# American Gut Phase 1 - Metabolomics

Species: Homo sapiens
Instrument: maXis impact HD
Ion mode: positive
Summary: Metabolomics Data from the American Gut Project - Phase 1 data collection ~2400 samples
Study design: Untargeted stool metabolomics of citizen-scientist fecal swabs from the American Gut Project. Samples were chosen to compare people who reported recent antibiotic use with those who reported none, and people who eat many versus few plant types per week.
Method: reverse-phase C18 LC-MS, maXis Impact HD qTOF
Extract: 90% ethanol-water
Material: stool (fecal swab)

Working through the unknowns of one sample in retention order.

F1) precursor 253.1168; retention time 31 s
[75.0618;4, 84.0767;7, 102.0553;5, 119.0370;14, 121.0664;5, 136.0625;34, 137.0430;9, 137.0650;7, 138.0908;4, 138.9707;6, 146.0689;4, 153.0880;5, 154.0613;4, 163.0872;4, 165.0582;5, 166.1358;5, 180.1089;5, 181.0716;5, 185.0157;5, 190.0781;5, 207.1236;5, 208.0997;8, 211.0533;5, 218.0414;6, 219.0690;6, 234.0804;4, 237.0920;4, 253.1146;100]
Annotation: By mass alone: 102.0553 C4H8NO2+. Tentative formulas, best first: C12H17N2O4+ (score 0.40, explains 35%). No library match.

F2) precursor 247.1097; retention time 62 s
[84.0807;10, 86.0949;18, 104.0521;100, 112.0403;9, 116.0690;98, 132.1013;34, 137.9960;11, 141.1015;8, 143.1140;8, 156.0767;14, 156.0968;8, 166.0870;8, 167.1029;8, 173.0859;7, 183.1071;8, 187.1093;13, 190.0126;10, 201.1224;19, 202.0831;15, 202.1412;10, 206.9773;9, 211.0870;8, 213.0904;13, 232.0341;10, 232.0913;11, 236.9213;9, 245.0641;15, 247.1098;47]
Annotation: Best ion formula, uncertain: C10H19N2O3S+. A better scan would help confirm this.

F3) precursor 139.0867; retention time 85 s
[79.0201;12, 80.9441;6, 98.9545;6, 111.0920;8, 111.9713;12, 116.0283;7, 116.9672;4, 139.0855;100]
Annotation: Best ion formula, uncertain: C7H11N2O+.

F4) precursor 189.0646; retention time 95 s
[93.9294;2, 115.0544;8 "C9H7+", 116.0563;2, 117.0674;4, 118.0113;2, 118.0642;43 "C8H8N+", 119.0673;3, 132.0750;2, 138.0701;2, 142.0623;5, 143.0735;14, 144.0394;3, 144.0795;20, 145.0891;4, 146.0103;2, 146.0593;100 "C9H8NO+", 147.0606;13, 170.0595;13]
Annotation: Best ion formula, uncertain: C10H9N2O2+. This spectrum alone may not be enough to confirm it.
Structure candidates for C10H8N2O2 [M+H]+, most likely first: 1,2-bis(isocyanatomethyl)benzene, O=C=NCc1ccccc1CN=C=O 0.09; 1,3-bis(isocyanatomethyl)benzene, O=C=NCc1cccc(CN=C=O)c1 0.06; not listed 0.85

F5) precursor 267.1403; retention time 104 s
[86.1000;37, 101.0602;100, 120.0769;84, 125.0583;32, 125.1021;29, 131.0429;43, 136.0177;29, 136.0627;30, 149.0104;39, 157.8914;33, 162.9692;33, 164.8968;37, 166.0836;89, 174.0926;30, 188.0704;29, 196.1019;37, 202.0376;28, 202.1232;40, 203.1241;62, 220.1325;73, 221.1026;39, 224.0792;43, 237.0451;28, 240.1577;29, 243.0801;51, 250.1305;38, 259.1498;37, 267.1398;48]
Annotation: Losses from the precursor: CH2O2 + H2O to 203.1241. Formula: undetermined. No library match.

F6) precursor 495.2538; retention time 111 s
[86.0966;10 "C5H12N+", 116.0697;27 "C5H10NO2+", 117.0726;3, 215.0696;2, 228.9716;2, 229.1544;100 "C11H21N2O3+", 230.1595;12, 231.1713;5, 236.0895;2, 247.1982;2, 346.1060;3, 378.1374;2, 490.9773;2]
Annotation: Best ion formula, uncertain: C22H35N6O7+. This spectrum alone may not be enough to confirm it.
Structure candidates for C22H34N6O7 [M+H]+, most likely first: NCC(=O)N1CCCC1C(=O)N1CCCC1C(=O)N1CCCC1C(=O)NC(CCC(N)=O)C(=O)O (in silico) 0.12; not listed 0.88

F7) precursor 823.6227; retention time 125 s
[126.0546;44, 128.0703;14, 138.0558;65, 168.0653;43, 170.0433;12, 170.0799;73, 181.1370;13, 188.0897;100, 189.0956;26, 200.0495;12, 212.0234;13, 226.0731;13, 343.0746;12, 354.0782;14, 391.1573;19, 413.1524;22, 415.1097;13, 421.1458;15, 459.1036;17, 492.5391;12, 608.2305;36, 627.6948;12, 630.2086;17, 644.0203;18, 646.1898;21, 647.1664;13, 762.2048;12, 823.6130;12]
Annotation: By mass alone: 168.0653 C8H10NO3+, 128.0703 C6H10NO2+, 126.0546 C6H8NO2+. Formula: undetermined. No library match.

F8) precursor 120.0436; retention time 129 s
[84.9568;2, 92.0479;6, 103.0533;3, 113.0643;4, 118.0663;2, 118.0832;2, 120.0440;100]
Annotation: Ion formula C7H6NO+; adduct and structure open. A better scan would help confirm this.

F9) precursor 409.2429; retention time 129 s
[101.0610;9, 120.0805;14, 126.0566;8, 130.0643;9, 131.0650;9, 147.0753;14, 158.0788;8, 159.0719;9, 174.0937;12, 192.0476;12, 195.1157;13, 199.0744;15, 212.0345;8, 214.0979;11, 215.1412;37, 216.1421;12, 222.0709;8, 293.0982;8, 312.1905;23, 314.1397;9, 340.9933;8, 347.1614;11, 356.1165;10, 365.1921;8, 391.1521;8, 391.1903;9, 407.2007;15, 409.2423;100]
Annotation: By mass alone: 147.0753 C5H11N2O3+, 130.0643 C9H8N+, 120.0805 C8H10N+. Formula: undetermined. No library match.

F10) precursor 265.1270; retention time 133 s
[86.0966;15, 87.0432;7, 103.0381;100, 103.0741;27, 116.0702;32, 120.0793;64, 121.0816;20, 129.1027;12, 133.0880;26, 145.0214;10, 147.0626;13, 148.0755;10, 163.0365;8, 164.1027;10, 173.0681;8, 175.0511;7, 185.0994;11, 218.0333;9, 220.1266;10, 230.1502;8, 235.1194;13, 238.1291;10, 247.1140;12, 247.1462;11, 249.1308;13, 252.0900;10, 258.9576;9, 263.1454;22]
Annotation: Losses from the precursor: C6H10O5 to 103.0741. By mass alone: 116.0702 C5H10NO2+, 103.0381 C4H7O3+, 87.0432 C4H7O2+, 86.0966 C5H12N+. Formula: undetermined. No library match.

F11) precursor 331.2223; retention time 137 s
[86.0942;10, 110.0680;5, 120.0801;12 "C8H10N+", 130.0969;4, 168.1378;8 "C10H18NO+", 173.1272;4 "C8H17N2O2+", 174.0470;4, 183.1230;4, 186.1486;77 "C10H20NO2+", 187.0501;3, 187.1512;13, 194.1547;3, 196.1315;6 "C11H18NO2+", 201.0940;5, 201.1224;8 "C9H17N2O3+", 221.1959;5, 231.1549;3, 246.1091;3, 254.0821;4, 259.1086;4, 266.1383;4, 275.1059;4, 305.1449;4, 306.1745;4, 314.2161;4, 329.1131;7, 329.1817;8, 331.2203;100 "precursor"]
Annotation: Best ion formula, uncertain: C16H31N2O5+.

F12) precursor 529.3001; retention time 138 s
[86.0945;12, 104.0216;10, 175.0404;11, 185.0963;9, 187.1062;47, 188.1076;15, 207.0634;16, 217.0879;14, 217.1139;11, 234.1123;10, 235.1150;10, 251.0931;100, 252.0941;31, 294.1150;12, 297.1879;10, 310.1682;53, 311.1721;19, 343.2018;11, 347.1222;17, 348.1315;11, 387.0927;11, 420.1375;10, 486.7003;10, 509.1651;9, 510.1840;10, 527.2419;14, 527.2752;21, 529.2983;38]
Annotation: Formula: undetermined. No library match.

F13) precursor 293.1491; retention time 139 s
[81.0293;9, 86.0792;11, 86.0950;21, 96.0480;11, 127.0558;9, 130.0845;14, 136.0730;92, 164.1037;12, 171.0950;9, 174.0892;14, 187.1212;11 "C12H15N2+", 188.1273;12 "C9H18NO3+", 191.1172;9 "C11H15N2O+", 198.1569;8, 203.0642;9, 208.0219;9, 208.0648;10, 216.1210;11 "C10H18NO4+", 219.1083;13, 229.1487;10, 243.1032;11, 274.1029;9, 275.1383;62 "C15H19N2O3+", 276.0795;14, 276.1202;18, 276.1442;12, 283.6868;10, 293.1476;100 "precursor"]
Annotation: Likely formula C15H20N2O4 ([M+H]+, ion C15H21N2O4+).

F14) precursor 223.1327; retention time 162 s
[81.0690;3, 93.0724;2, 105.0682;2, 107.0508;3, 117.0712;2, 119.0830;2, 128.0527;2, 129.0684;3, 131.0839;2, 133.1018;4, 143.0850;6 "C11H11+", 145.0997;39 "C11H13+", 146.1037;5, 147.0797;6 "C10H11O+", 151.0374;2, 159.1152;6, 163.1128;5, 164.1109;2, 166.0862;3, 169.1028;6, 177.1274;3, 187.1092;12, 188.1140;3, 205.1227;100 "C13H17O2+", 206.1255;11, 223.1330;15 "precursor"]
Annotation: Best ion formula, uncertain: C13H19O3+. Another ion of the same compound would help confirm this.

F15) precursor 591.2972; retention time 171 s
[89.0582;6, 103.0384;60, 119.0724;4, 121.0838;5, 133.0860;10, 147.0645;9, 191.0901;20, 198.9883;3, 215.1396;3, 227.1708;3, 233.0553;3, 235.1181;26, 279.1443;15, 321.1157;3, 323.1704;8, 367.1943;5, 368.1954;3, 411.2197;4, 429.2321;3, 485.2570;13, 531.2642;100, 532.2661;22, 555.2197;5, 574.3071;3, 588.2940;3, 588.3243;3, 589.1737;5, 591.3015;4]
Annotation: By mass alone: 133.0860 C6H13O3+, 103.0384 C4H7O3+. Formula: undetermined. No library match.

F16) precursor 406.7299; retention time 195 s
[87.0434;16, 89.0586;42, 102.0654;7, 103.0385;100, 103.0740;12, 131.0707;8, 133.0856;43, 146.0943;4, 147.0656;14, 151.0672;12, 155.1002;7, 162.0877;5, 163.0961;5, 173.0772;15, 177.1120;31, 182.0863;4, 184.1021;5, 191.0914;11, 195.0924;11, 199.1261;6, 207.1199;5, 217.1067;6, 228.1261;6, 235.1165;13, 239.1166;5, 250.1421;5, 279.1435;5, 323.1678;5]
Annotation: By mass alone: 133.0856 C6H13O3+, 103.0385 C4H7O3+, 102.0654 C3H8N3O+, 89.0586 C4H9O2+, 87.0434 C4H7O2+. Formula: undetermined. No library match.

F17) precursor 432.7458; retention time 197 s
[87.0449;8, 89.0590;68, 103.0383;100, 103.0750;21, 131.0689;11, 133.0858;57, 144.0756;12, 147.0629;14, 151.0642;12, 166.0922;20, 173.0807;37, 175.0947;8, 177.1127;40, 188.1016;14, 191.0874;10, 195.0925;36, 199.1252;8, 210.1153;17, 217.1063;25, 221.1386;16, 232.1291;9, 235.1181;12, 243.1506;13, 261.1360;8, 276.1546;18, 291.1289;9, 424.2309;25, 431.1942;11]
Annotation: By mass alone: 144.0756 C5H10N3O2+, 133.0858 C6H13O3+, 103.0383 C4H7O3+, 89.0590 C4H9O2+. Formula: undetermined. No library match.

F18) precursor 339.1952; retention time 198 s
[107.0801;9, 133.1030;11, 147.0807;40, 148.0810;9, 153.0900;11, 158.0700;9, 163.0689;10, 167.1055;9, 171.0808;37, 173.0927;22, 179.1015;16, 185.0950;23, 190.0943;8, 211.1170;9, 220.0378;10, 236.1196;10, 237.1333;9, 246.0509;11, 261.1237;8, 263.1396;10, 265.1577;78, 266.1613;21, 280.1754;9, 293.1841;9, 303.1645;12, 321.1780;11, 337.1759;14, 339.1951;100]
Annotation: Ion formula C22H27O3+; adduct and structure open.

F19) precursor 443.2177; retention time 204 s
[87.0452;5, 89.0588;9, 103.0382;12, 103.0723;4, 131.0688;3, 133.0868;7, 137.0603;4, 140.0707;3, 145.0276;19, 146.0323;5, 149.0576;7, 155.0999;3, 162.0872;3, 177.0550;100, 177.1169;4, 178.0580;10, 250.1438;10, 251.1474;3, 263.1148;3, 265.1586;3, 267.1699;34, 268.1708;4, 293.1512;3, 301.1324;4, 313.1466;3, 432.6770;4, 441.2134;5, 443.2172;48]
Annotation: Ion formula C24H31N2O6+; adduct and structure open.
